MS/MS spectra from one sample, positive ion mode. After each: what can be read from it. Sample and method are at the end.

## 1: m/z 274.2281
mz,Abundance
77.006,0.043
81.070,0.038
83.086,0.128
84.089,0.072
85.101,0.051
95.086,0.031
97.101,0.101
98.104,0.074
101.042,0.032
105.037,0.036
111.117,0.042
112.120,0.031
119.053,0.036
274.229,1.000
C16H33OS+; most likely C16H32OS as [M+H]+. No structure assigned. What was isolated is the M+1 isotope of that ion. Estimated probability 0.74. Retention time: 12.5 min.

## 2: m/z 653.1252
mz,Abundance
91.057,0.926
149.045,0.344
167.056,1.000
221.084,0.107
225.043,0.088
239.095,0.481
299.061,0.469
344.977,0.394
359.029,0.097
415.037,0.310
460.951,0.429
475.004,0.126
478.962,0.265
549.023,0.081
Likely siloxane background ion. Estimated probability 0.95. Retention time: 12.4 min.

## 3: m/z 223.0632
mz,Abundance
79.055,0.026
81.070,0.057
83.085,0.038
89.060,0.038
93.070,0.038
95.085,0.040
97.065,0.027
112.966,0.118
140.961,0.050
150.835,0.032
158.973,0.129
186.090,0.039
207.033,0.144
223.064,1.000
Fragments with one fitting formula: 95.085 C7H11+, 93.070 C7H9+, 89.060 C4H9O2+, 83.085 C6H11+, 81.070 C6H9+, 79.055 C6H7+. Often a marker: 89.060 (polyethylene glycol unit); isomers are possible. Retention time: 12.5 min.
